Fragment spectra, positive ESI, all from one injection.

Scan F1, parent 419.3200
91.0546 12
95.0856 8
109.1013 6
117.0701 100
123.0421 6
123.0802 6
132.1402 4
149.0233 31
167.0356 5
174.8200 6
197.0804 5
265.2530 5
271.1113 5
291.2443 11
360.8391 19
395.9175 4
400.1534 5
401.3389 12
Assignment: Fragments with one fitting formula: 117.0701 C9H9+, 109.1013 C8H13+, 95.0856 C7H11+, 91.0546 C7H7+. No confident formula. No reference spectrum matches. Eluted at 40.2 min.

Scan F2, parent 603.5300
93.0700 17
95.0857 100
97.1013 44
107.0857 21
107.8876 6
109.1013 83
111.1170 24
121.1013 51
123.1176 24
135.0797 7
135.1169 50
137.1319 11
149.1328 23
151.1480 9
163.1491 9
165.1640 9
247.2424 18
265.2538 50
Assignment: Tentative formulas, best first: C34H71N2O6+ (97% of fragment height). If right, neutral C34H67NO6, [M+NH4]+. Assuming C34H71N2O6+: main product ions: 265.2538 C18H33O+, 247.2424 C18H31+, 165.1640 C12H21+, 163.1491 C12H19+, 151.1480 C11H19+, 149.1328 C11H17+, 137.1319 C10H17+, 135.1169 C10H15+, 135.0797 C9H11O+, 123.1176 C9H15+, 121.1013 C9H13+, 111.1170 C8H15+, 109.1013 C8H13+, 107.0857 C8H11+, 97.1013 C7H13+, 95.0857 C7H11+, 93.0700 C7H9+. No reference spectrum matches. Eluted at 40.2 min.

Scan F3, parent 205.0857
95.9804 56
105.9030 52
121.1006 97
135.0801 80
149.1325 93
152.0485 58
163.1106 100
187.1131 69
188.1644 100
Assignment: Tentative composition C12H13O3+. This scan alone may not settle the call. Eluted at 40.2 min.

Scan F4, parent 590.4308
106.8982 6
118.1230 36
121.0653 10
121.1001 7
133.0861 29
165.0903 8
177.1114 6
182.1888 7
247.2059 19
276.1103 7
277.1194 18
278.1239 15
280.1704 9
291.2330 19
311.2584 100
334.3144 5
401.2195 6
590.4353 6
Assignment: Fragments with one fitting formula: 121.0653 C8H9O+, 118.1230 C6H16NO+. No confident formula. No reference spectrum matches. Eluted at 40.7 min.

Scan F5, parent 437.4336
95.0858 50 C7H11+
97.1014 68 C7H13+
98.9845 6
109.1014 100 C8H13+
111.1171 74 C8H15+
123.1170 67 C9H15+
125.1327 27 C9H17+
127.1118 16 C8H15O+
137.1326 45 C10H17+
139.1483 8 C10H19+
149.1328 16 C11H17+
151.1483 52 C11H19+
165.1641 19 C12H21+
177.1642 6 C13H21+
179.1796 9 C13H23+
191.1798 15 C14H23+
193.1954 10 C14H25+
233.2271 6 C17H29+
Assignment: Likely formula C29H56O2 ([M+H]+, ion C29H57O2+). Eluted at 40.9 min.

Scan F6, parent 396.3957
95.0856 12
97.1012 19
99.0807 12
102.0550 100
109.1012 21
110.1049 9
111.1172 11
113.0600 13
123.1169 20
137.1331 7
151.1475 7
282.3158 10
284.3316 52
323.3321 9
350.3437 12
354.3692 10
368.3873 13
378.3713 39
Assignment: Fragments with one fitting formula: 151.1475 C11H19+, 137.1331 C10H17+, 123.1169 C9H15+, 113.0600 C6H9O2+, 111.1172 C8H15+, 109.1012 C8H13+, 102.0550 C4H8NO2+, 97.1012 C7H13+, 95.0856 C7H11+. No confident formula. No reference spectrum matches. Eluted at 41.0 min.

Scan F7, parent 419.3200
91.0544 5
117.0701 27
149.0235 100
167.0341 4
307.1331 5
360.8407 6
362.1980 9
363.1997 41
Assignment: Fragments with one fitting formula: 117.0701 C9H9+, 91.0544 C7H7+. No confident formula. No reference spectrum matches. Eluted at 41.2 min.

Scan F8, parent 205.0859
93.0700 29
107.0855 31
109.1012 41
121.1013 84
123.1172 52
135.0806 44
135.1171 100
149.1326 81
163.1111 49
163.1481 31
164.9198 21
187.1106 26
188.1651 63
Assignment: Ion formula C12H13O3+; adduct and structure open. Eluted at 41.3 min.

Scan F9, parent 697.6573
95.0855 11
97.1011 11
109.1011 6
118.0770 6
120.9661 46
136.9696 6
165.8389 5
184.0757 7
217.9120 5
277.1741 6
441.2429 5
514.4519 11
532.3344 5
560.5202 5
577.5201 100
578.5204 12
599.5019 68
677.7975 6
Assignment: Likely inorganic or metal-containing ion. Eluted at 41.4 min.

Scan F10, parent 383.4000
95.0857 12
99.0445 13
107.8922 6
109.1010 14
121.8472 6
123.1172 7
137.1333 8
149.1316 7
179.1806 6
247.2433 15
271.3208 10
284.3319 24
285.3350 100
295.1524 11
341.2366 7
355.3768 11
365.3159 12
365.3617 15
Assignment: Fragments with one fitting formula: 137.1333 C10H17+, 123.1172 C9H15+, 109.1010 C8H13+, 99.0445 C5H7O2+, 95.0857 C7H11+. No confident formula. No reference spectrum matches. Eluted at 41.6 min.

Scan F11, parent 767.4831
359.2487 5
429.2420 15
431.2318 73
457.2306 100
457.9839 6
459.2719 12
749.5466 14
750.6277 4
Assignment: Tentative composition C40H73NaO10P+. This scan alone may not settle the call. Eluted at 41.9 min.

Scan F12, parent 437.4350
95.0858 43 C7H11+
97.1015 73 C7H13+
109.1015 100 C8H13+
111.1172 82 C8H15+
123.1171 67 C9H15+
125.1328 33 C9H17+
127.1120 16 C8H15O+
135.1171 7 C10H15+
137.1327 49 C10H17+
139.1484 8 C10H19+
149.1328 15 C11H17+
151.1485 58 C11H19+
165.1640 22 C12H21+
179.1798 11 C13H23+
191.1798 17 C14H23+
193.1954 12 C14H25+
377.2916 7
437.4362 9 C29H57O2+ precursor
Assignment: Likely formula C29H56O2 ([M+H]+, ion C29H57O2+). Eluted at 41.9 min.

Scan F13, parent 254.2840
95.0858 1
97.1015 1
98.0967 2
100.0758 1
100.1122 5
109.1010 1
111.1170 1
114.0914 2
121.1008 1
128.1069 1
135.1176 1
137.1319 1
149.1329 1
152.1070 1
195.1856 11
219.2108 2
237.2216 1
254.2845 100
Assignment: Fragments with one fitting formula: 111.1170 C8H15+, 100.1122 C6H14N+, 98.0967 C6H12N+, 97.1015 C7H13+. No confident formula. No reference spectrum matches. Eluted at 42.0 min.

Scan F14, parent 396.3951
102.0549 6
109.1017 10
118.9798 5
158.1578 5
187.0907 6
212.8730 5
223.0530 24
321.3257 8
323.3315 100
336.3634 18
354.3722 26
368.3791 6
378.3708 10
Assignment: Fragments with one fitting formula: 109.1017 C8H13+, 102.0549 C4H8NO2+. Tentative formulas, best first: C24H50N3O+ (53% of fragment height). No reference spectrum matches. Eluted at 42.0 min.

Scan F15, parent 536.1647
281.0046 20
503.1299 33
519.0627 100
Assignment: Likely siloxane background ion. This scan alone may not settle the call. Eluted at 42.2 min.

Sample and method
Species: Homo sapiens
Mass spectrometer: LTQ Orbitrap Velos
Extract: MPLEx chloroform/methanol, lipid phase
Time: 0 h
Treatment: mock infection
Material: primary human airway epithelial cells
Method: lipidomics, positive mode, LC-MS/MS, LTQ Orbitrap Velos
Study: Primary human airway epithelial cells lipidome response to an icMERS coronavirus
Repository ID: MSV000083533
